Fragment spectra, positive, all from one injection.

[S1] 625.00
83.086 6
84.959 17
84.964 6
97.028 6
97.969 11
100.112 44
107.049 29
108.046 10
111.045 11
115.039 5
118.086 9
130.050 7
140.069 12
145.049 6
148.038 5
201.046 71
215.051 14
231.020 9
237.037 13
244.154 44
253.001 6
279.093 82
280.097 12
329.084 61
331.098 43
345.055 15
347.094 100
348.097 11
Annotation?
Reads as inorganic or metal-containing ion. A better scan would help confirm this. Retention 1.3 min.

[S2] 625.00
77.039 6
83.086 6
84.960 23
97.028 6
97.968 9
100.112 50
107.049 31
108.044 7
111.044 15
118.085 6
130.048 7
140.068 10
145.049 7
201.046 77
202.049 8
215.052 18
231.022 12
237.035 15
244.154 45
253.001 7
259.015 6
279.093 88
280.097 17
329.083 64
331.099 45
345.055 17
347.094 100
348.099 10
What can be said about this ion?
Reads as inorganic or metal-containing ion. A better scan would help confirm this. Retention 1.3 min.

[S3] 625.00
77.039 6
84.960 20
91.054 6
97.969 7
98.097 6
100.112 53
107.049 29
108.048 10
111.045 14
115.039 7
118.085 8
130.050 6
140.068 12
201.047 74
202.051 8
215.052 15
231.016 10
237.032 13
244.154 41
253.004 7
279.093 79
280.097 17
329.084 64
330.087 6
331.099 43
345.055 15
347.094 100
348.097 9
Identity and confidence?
Reads as inorganic or metal-containing ion. A better scan would help confirm this. Retention 1.3 min.

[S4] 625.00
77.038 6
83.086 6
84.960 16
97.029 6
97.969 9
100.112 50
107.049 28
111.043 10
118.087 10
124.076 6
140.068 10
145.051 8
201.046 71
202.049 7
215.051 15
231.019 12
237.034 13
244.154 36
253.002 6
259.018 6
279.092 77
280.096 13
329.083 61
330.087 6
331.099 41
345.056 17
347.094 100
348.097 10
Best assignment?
Reads as inorganic or metal-containing ion. A better scan would help confirm this. Retention 1.3 min.

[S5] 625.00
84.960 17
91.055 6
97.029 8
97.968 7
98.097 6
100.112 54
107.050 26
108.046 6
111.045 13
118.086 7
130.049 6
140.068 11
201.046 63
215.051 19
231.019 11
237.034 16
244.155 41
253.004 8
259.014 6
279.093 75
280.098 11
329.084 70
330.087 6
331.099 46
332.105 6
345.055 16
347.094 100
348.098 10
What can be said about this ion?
Reads as inorganic or metal-containing ion. A better scan would help confirm this. Retention 1.3 min.

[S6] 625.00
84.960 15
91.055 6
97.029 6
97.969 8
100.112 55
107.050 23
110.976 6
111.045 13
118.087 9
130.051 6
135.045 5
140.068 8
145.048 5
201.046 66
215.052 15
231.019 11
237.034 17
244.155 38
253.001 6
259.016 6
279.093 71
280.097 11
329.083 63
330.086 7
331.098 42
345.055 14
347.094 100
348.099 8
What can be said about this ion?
Reads as inorganic or metal-containing ion. A better scan would help confirm this. Retention 1.3 min.

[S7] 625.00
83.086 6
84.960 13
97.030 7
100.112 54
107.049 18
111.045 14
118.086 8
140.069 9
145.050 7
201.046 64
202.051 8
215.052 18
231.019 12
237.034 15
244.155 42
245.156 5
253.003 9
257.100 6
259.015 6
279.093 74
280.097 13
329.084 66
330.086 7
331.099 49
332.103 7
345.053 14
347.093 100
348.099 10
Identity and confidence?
Reads as inorganic or metal-containing ion. A better scan would help confirm this. Retention 1.3 min.

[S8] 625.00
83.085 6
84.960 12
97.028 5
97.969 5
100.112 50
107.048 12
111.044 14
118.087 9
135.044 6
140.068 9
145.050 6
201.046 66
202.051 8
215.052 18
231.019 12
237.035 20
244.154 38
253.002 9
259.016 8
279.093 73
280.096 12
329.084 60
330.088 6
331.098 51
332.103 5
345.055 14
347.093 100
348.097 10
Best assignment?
Reads as inorganic or metal-containing ion. A better scan would help confirm this. Retention 1.3 min.

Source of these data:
Source given for the study: cover crops
Method: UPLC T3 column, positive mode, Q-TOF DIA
Material: root exudate
Setting: hydroponic
Project: CoverCrop RootExudates LCMS/MS DIA
MassIVE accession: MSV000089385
